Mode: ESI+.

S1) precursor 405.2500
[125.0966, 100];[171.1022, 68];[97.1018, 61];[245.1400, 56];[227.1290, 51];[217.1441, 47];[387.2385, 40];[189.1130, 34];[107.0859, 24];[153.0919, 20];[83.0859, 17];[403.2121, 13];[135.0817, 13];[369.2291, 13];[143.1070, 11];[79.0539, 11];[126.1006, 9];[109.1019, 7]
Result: Mass differences fit H2O to 387.2385, 2 H2O to 369.2291. Tentative composition C20H37O8+. RT = 5.3 min

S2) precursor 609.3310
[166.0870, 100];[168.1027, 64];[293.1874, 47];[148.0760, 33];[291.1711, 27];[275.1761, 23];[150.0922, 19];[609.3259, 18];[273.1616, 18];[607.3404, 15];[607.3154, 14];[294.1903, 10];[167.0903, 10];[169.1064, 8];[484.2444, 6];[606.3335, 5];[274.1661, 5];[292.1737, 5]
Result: Ion C33H45N4O7+, likely [M+H]+ of C33H44N4O7; structure open. Class: Tetrapyrroles and derivatives. RT = 5.3 min.
Candidates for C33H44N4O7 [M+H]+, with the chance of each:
- CCC1=C(C)C(Cc2[nH]c(Cc3[nH]c(CC4NC(=O)C(C)=C4CCO)c(C)c3CCC(=O)O)c(CCC(=O)O)c2C)NC1=O, p=0.10
- none of these, p=0.90

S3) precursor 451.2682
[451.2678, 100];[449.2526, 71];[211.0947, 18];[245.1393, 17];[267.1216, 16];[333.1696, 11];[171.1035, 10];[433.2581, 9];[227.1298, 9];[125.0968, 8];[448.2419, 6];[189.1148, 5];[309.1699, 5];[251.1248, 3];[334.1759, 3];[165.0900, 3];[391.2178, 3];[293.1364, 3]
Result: Mass differences fit H2O to 433.2581. Fragments: 333.1696 C17H26NaO5+, 211.0947 C9H16NaO4+. Tentative composition C23H40NaO7+. RT = 5.4 min

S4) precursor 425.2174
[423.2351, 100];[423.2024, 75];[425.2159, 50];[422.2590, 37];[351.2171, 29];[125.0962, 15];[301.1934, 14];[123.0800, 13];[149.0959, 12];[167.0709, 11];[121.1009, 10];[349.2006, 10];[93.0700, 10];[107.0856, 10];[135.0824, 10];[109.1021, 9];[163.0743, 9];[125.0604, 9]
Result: Mass differences fit C2H2O3 to 351.2171. Small ions: 109.1021 C8H13+. No confident formula. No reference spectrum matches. RT = 5.0 min

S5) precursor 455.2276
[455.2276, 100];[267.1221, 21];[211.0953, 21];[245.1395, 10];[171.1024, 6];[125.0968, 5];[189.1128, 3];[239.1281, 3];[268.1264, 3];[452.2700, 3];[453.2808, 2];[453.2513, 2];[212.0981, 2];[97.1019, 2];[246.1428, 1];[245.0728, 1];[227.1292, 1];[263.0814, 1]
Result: Assigned ions: 245.1395 C12H21O5+, 211.0953 C9H16NaO4+, 189.1128 C9H17O4+, 171.1024 C9H15O3+. Tentative composition C21H36NaO9+. RT = 5.4 min

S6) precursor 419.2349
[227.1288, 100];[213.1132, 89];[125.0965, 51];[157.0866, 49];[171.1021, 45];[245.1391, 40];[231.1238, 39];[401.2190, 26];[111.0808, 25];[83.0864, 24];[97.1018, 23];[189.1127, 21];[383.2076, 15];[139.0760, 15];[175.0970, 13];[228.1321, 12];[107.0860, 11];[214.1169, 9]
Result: Small ions: 107.0860 C8H11+, 97.1018 C7H13+, 83.0864 C6H11+. No confident formula. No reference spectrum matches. RT = 5.2 min

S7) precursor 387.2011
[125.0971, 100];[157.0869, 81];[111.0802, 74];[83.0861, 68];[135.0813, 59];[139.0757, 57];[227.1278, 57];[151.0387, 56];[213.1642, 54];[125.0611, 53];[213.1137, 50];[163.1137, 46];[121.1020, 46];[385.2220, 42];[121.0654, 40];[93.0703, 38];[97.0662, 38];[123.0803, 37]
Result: Tentative composition C19H31O8+. A better scan would help confirm this. RT = 4.9 min

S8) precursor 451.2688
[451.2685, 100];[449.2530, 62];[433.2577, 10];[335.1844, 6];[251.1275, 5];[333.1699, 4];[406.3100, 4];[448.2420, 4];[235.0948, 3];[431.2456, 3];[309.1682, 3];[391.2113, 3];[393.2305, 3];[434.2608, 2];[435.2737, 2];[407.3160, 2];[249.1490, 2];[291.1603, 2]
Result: Mass differences fit H2O to 433.2577. Tentative composition C23H40NaO7+. A better scan would help confirm this. RT = 5.3 min

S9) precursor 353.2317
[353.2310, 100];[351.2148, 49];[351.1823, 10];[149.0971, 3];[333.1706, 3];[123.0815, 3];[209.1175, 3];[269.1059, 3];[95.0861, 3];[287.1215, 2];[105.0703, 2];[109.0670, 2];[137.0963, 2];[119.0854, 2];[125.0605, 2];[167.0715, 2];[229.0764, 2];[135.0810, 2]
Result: The ion is C18H34NaO5+. A better scan would help confirm this. RT = 5.2 min

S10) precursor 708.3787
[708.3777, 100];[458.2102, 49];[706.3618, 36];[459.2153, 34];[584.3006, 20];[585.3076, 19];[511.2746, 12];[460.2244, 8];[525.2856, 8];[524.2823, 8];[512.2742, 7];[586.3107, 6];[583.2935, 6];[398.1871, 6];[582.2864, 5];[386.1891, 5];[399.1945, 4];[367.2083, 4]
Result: Formula candidates: C40H54NO10+, score 0.15. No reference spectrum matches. RT = 5.1 min

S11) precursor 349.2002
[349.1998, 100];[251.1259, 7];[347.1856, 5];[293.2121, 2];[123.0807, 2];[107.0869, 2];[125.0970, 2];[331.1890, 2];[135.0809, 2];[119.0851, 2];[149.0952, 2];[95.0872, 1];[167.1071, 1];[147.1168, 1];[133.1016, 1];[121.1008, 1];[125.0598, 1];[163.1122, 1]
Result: Mass differences fit H2O to 331.1890. Tentative composition C20H29O5+. A better scan would help confirm this. RT = 5.1 min

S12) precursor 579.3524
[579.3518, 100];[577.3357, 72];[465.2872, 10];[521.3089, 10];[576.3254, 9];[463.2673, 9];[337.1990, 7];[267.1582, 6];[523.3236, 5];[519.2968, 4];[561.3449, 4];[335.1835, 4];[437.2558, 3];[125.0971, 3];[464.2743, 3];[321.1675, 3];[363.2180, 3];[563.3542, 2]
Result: Formula candidates: C30H52NaO9+, score 0.42. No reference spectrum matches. RT = 5.3 min

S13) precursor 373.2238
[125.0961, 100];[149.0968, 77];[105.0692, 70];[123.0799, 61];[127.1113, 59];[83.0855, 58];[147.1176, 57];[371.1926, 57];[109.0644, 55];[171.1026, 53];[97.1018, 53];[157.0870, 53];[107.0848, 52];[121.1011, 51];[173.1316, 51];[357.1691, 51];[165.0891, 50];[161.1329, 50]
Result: Tentative composition C19H33O7+. A better scan would help confirm this. RT = 5.0 min

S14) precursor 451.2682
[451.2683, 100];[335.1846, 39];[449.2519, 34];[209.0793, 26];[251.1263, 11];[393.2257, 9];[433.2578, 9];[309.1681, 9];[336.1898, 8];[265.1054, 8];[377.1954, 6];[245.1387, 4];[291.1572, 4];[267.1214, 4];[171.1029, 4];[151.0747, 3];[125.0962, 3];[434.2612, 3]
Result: Mass differences fit H2O to 433.2578. Tentative composition C23H40NaO7+. RT = 5.2 min

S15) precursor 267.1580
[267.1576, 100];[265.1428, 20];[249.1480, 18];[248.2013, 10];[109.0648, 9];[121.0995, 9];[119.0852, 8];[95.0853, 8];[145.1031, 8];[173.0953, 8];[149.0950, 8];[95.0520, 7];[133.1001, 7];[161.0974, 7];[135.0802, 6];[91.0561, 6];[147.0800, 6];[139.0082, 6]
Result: Mass differences fit H2O to 249.1480, C6H10O4 to 121.0995. Fragments: 249.1480 C13H22NaO3+, 119.0852 C9H11+, 109.0648 C7H9O+. Tentative composition C13H24NaO4+. RT = 5.3 min

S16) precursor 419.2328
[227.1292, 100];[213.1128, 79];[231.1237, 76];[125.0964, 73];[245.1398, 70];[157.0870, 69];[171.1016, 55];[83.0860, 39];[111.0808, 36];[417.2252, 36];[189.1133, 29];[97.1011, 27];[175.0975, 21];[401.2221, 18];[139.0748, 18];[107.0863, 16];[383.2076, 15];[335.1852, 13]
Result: Mass differences fit H2O to 401.2221. Formula candidates: C20H35O9+, score 0.60; C21H31N4O5+, score 0.09. If right, neutral C20H34O9, [M+H]+. Assuming C20H35O9+: assigned ions: 227.1292 C12H19O4+, 213.1128 C11H17O4+. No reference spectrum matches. RT = 5.2 min

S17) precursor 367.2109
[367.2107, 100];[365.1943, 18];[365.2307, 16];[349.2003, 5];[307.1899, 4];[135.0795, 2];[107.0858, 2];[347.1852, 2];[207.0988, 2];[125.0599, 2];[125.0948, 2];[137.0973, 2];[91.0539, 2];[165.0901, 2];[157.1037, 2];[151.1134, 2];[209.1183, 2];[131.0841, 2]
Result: Mass differences fit H2O to 349.2003, C2H4O2 to 307.1899. Tentative composition C18H32NaO6+. A better scan would help confirm this. RT = 5.0 min

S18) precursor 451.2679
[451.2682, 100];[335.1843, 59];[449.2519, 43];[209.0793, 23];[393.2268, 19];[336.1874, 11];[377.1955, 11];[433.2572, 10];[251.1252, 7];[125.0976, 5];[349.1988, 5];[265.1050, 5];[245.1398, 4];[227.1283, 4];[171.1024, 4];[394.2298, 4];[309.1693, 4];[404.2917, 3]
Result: Mass differences fit H2O to 433.2572. Tentative composition C23H40NaO7+. RT = 5.1 min

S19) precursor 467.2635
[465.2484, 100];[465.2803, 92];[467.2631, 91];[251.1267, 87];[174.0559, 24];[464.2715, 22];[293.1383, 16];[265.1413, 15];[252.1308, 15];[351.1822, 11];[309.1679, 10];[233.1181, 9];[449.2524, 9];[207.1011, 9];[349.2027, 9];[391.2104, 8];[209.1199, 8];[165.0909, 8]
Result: Ion C23H40NaO8+, likely [M+Na]+ of C23H40O8; structure open. RT = 5.1 min

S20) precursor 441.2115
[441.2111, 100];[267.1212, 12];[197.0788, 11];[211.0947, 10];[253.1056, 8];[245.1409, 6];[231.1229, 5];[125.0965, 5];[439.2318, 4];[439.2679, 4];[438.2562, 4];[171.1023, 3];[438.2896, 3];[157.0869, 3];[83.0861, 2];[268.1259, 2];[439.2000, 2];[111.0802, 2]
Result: Tentative composition C20H34NaO9+. RT = 5.2 min

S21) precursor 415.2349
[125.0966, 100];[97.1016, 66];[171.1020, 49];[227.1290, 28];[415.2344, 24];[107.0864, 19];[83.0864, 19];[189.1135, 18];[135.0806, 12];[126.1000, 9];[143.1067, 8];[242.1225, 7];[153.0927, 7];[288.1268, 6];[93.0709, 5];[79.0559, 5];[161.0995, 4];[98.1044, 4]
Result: Tentative composition C21H35O8+. RT = 5.4 min

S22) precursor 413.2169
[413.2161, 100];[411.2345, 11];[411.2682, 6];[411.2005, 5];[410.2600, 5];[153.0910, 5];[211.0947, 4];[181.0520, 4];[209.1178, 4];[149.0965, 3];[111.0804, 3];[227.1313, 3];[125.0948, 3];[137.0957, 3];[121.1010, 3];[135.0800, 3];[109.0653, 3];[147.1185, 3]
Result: Small ions: 147.1185 C11H15+. No confident formula. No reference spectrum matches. RT = 5.0 min

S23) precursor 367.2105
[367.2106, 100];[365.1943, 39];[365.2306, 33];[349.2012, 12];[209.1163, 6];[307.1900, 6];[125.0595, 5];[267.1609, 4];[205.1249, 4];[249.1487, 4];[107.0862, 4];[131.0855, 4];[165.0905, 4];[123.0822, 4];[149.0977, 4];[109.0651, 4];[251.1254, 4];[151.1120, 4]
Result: Mass differences fit H2O to 349.2012, C2H4O2 to 307.1900. Tentative composition C18H32NaO6+. A better scan would help confirm this. RT = 5.0 min

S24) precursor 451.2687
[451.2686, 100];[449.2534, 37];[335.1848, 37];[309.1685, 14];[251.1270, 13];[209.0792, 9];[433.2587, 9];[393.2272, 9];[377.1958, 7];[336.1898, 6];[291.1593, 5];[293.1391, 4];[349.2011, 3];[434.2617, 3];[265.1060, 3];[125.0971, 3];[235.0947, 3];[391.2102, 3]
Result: Mass differences fit H2O to 433.2587. Tentative composition C23H40NaO7+. RT = 5.2 min

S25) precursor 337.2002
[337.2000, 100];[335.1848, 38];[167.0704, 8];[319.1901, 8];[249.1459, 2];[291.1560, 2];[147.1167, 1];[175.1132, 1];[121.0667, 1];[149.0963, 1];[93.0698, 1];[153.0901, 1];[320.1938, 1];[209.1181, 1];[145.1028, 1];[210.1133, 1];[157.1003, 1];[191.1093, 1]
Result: Mass differences fit H2O to 319.1901. Assigned ions: 319.1901 C17H28NaO4+, 291.1560 C15H24NaO4+, 249.1459 C13H22NaO3+, 167.0704 C9H11O3+. Ion C17H30NaO5+, likely [M+Na]+ of C17H30O5; structure open. RT = 5.0 min

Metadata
Organism or sample type: Homo sapiens
Instrument: maXis
Preparation in this study: C18 reversed-phase UPLC coupled to a Bruker Daltonics maXis Impact QTOF mass spectrometer for untargeted metabolomics.
Sample: method: C18 RP-UPLC, Bruker maXis Impact
Study: ONR Fecal match - ONR Plasma match
